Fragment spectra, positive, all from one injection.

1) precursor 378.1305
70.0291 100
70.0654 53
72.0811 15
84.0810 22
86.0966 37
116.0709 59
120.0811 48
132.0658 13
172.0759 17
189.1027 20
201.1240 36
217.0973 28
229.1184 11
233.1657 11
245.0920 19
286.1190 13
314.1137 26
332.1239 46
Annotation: Neutral losses: CH2O2 + H2O to 314.1137. Likely formula C17H19N3O7 ([M+H]+, ion C17H20N3O7+). A better scan would help confirm this. Estimated probability 0.71. tR 142 s.
Possible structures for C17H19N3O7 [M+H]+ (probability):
  O=C(O)CC(NC(=O)CC1NC(=O)C(Cc2ccccc2)NC1=O)C(=O)O: 0.12
  O=C(O)CC1NC(=O)C(CC(=O)O)NC(=O)C(Cc2ccccc2)NC1=O (in silico): 0.03
  something else: 0.85

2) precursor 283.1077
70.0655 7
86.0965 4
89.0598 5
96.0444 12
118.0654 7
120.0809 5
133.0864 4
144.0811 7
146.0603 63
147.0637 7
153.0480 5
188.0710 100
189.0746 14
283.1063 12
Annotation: The ion is C16H15N2O3+. A better scan would help confirm this. Estimated probability 0.92. tR 140 s.
Possible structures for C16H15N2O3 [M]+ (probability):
  O=C(O)C(Cc1c[nH]c2ccccc12)[n+]1cccc(O)c1 (in silico): 0.18
  something else: 0.82

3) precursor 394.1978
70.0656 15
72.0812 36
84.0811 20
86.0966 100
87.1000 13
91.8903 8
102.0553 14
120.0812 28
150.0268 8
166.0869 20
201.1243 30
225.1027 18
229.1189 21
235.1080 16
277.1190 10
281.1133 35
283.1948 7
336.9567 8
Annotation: Fragments: 281.1133 C13H17N2O5+, 86.0966 C5H12N+, 72.0812 C4H10N+. Likely formula C19H27N3O6 ([M+H]+, ion C19H28N3O6+). Estimated probability 0.98. tR 149 s.
Possible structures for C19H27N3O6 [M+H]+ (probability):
  Ile-Asp-Phe, CCC(C)C(N)C(=O)NC(CC(=O)O)C(=O)NC(Cc1ccccc1)C(=O)O: 0.16
  something else: 0.84

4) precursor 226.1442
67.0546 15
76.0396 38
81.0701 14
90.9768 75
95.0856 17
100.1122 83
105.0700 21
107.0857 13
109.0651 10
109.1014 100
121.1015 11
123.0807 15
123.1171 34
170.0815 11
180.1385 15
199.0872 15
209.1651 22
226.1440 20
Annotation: Neutral losses: CH2O2 to 180.1385, C4H8 to 170.0815. Likely formula C12H19NO3 ([M+H]+, ion C12H20NO3+). Estimated probability 0.76. tR 148 s.

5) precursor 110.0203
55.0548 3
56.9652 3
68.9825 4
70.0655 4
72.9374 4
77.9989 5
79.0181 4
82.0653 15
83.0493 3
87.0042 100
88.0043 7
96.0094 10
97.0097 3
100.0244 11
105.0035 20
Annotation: Probably not a sample metabolite as such: magnesium adduct ion, MgC2H4N3O+. Estimated probability 0.91. tR 152 s.

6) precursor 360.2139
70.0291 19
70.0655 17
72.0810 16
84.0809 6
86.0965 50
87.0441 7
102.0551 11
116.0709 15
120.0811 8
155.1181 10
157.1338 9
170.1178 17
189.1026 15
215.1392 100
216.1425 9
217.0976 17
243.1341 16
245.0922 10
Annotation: Likely formula C16H29N3O6 ([M+H]+, ion C16H30N3O6+). Estimated probability 0.76. tR 148 s.

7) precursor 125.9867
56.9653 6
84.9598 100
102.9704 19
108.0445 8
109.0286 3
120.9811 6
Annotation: Probably not a sample metabolite as such: calcium adduct ion, CaC3H4NO2+. Estimated probability 0.65. tR 143 s.

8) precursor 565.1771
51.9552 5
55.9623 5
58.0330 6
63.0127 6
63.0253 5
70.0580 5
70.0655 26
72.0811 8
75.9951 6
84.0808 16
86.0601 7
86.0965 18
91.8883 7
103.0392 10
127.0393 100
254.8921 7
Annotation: Small ions: 127.0393 C6H7O3+, 103.0392 C4H7O3+, 86.0965 C5H12N+, 86.0601 C4H8NO+, 84.0808 C5H10N+, 72.0811 C4H10N+, 70.0655 C4H8N+. Often a marker: 86.0965 (leucine or isoleucine immonium), 84.0808 (lysine or pipecolate immonium), 70.0655 (proline immonium); isomers are possible. tR 138 s.

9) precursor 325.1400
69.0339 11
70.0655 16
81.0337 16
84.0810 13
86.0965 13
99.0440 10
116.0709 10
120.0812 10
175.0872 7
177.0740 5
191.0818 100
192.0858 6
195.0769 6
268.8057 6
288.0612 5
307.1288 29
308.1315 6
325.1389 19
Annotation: Neutral losses: H2O to 307.1288. [M+H]+ of C15H20N2O6, probably Quinoxalinedione + 2Methyl +, Cc1cc2[nH]c(=O)c(=O)n(CC(O)C(O)C(O)CO)c2cc1C. Estimated probability 0.78. tR 144 s.
Possible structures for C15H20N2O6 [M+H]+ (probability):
  Quinoxalinedione + 2Methyl +, Cc1cc2[nH]c(=O)c(=O)n(CC(O)C(O)C(O)CO)c2cc1C: 0.78
  something else: 0.22

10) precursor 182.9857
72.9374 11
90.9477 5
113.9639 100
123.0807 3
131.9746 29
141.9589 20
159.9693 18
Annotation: Likely inorganic or metal-containing ion. Estimated probability 0.80. tR 151 s.

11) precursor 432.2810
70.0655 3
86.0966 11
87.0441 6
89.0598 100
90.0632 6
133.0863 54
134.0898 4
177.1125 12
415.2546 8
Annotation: Main product ions: 415.2546 C18H39O10+, 177.1125 C8H17O4+, 133.0863 C6H13O3+, 89.0598 C4H9O2+. [M+NH4]+ of C18H38O10, probably Nonaethylene glycol, OCCOCCOCCOCCOCCOCCOCCOCCOCCO. Class: Organooxygen compounds. Estimated probability 0.86. tR 149 s.
Possible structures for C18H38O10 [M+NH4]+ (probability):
  Nonaethylene glycol, OCCOCCOCCOCCOCCOCCOCCOCCOCCO: 0.86
  something else: 0.14

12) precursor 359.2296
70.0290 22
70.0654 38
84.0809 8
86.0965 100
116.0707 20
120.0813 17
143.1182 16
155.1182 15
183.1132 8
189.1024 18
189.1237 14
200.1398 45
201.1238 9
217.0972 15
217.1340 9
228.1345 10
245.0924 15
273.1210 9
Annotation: Best ion formula, uncertain: C16H31N4O5+. Estimated probability 0.53. tR 146 s.
Possible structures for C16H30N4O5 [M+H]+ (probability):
  Leu-Asn-Leu, CC(C)CC(N)C(=O)NC(CC(N)=O)C(=O)NC(CC(C)C)C(=O)O: 0.06
  Leu-Asn-Ile, CCC(C)C(NC(=O)C(CC(N)=O)NC(=O)C(N)CC(C)C)C(=O)O: 0.06
  CCC(C)C(NC(=O)CNC(=O)CN)C(=O)NC(CC(C)C)C(=O)O (in silico): 0.03
  something else: 0.85

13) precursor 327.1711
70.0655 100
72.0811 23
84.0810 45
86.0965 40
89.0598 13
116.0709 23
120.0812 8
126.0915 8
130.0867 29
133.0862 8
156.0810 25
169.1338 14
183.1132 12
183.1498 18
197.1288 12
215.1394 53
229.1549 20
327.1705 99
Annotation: Best ion formula, uncertain: C19H23N2O3+. The call may need more than this one scan. Estimated probability 0.60. tR 137 s.

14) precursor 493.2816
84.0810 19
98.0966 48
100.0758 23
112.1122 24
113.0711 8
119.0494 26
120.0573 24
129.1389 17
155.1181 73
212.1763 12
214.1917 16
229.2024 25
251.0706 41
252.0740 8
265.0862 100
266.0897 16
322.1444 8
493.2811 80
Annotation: [M+H]+ of C28H36N4O4; a weak lead is O=C1C2c3cc(ccc3OC2c2ccc(O)cc2)C2CC(O)=NCCCN1CCCCNCCCN2 or something close to it. Estimated probability 0.52. tR 155 s.
Possible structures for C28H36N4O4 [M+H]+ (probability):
  O=C1C2c3cc(ccc3OC2c2ccc(O)cc2)C2CC(O)=NCCCN1CCCCNCCCN2: 0.37
  O=C1CC2NCCCCNCCCN(CCCN1)C(=O)C1c3cc2ccc3OC1c1ccc(O)cc1: 0.08
  O=C1CC2NCCCNCCCCN(CCCN1)C(=O)C=Cc1ccc(O)c(c1)Oc1ccc2cc1: 0.08
  O=C1CC2NCCCNCCCCN(CCCN1)C(=O)C1c3c(cccc32)OC1c1ccc(O)cc1: 0.06
  something else: 0.41

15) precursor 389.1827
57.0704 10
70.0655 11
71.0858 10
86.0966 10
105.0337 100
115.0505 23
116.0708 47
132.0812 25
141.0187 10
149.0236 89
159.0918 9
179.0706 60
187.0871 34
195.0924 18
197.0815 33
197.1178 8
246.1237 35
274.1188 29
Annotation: Small ions: 141.0187 C6H5O4+, 132.0812 C9H10N+, 116.0708 C5H10NO2+, 115.0505 C4H7N2O2+, 86.0966 C5H12N+, 71.0858 C5H11+, 70.0655 C4H8N+, 57.0704 C4H9+. Ranked ion formulas (unconfirmed): C19H25N4O5+ 0.17. tR 149 s.

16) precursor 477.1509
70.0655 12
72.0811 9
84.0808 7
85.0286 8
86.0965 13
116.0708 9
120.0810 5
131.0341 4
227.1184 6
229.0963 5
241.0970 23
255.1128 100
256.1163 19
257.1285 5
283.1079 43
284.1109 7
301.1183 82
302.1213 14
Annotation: Neutral losses: C6H8O6 to 301.1183. Main product ions: 301.1183 C16H17N2O4+, 283.1079 C16H15N2O3+, 255.1128 C15H15N2O2+, 241.0970 C14H13N2O2+. Likely formula C22H24N2O10 ([M+H]+, ion C22H25N2O10+). Estimated probability 0.85. tR 151 s.

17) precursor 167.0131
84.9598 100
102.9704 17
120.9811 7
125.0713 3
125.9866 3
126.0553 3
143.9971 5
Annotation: Likely inorganic or metal-containing ion. Estimated probability 0.80. tR 152 s.

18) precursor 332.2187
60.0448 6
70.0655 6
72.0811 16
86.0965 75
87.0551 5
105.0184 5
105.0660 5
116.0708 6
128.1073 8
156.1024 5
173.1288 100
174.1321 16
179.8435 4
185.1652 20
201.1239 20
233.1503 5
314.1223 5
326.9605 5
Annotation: [M+H]+ of C15H29N3O5; a weak lead is Ser-Ile-Leu, CCC(C)C(NC(=O)C(N)CO)C(=O)NC(CC(C)C)C(=O)O or something close to it. Estimated probability 0.51. tR 150 s.
Possible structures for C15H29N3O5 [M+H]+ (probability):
  Ser-Ile-Ile, CCC(C)C(NC(=O)C(NC(=O)C(N)CO)C(C)CC)C(=O)O: 0.16
  Ser-Ile-Leu, CCC(C)C(NC(=O)C(N)CO)C(=O)NC(CC(C)C)C(=O)O: 0.10
  Ser-Leu-Leu, CC(C)CC(NC(=O)C(CC(C)C)NC(=O)C(N)CO)C(=O)O: 0.04
  Ser-Leu-Ile, CCC(C)C(NC(=O)C(CC(C)C)NC(=O)C(N)CO)C(=O)O: 0.04
  something else: 0.66

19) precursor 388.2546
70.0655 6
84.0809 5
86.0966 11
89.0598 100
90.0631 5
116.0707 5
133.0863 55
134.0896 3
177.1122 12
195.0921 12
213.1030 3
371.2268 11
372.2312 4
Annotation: [M+NH4]+ of C16H34O9, probably Octaethylene glycol, OCCOCCOCCOCCOCCOCCOCCOCCO. Estimated probability 0.88. tR 142 s.
Possible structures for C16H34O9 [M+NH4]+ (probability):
  Octaethylene glycol, OCCOCCOCCOCCOCCOCCOCCOCCO: 0.88
  something else: 0.12

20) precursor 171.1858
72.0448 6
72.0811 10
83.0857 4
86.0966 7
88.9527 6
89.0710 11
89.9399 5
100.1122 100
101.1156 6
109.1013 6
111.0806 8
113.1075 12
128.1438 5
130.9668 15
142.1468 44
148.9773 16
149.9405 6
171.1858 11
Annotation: Assigned ions: 113.1075 C6H13N2+, 100.1122 C6H14N+, 72.0811 C4H10N+. Likely formula C10H22N2 ([M+H]+, ion C10H23N2+). Estimated probability 0.87. tR 153 s.
Possible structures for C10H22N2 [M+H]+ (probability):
  N,N,N',N'-tetraethylethene-1,2-diamine, CCN(C=CN(CC)CC)CC: 0.17
  something else: 0.83

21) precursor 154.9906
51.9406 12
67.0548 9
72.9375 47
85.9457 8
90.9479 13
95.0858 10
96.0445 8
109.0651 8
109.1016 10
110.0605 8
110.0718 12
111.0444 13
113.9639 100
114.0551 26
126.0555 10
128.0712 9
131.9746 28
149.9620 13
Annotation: Probably not a sample metabolite as such: iron adduct ion, FeC4H7N2O+. Estimated probability 0.97. tR 143 s.

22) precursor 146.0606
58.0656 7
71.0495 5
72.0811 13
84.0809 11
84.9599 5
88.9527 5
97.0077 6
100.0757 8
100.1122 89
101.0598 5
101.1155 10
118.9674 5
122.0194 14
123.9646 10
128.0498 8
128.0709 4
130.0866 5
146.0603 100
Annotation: The ion is C9H8NO+. A better scan would help confirm this. Much of the strong signal is not assigned to this ion. tR 144 s.

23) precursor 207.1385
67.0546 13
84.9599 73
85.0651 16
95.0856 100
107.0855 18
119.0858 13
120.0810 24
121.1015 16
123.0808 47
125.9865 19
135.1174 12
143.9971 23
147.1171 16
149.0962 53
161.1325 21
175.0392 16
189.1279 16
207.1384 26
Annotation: Neutral losses: H2O to 189.1279, CH2O2 to 161.1325, C2H4O2 to 147.1171. Small ions: 161.1325 C12H17+, 149.0962 C10H13O+, 147.1171 C11H15+, 123.0808 C8H11O+, 121.1015 C9H13+, 107.0855 C8H11+, 95.0856 C7H11+, 85.0651 C5H9O+. tR 147 s.

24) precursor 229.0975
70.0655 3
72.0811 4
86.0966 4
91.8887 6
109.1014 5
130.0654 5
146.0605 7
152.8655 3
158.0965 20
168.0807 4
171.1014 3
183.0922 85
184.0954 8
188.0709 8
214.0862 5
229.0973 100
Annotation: Neutral losses: CH2O2 to 183.0922. [M+H]+ of C13H12N2O2; best candidate, uncertain: CC1=NC(C(=O)O)Cc2c1[nH]c1ccccc21. Estimated probability 0.54. tR 138 s.
Possible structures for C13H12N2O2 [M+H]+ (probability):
  CC1=NC(C(=O)O)Cc2c1[nH]c1ccccc21: 0.54
  something else: 0.46

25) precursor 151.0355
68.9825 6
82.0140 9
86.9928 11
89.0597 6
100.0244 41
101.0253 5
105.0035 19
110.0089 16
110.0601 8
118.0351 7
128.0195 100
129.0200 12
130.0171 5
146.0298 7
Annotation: Probably not a sample metabolite as such: magnesium adduct ion, MgC5H7N2O2+. Estimated probability 0.79. tR 136 s.

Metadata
Source: Mus musculus
Instrument: Q Exactive
This injection: material: feces
Data set: Mono-Colonized GF Reporter Mice
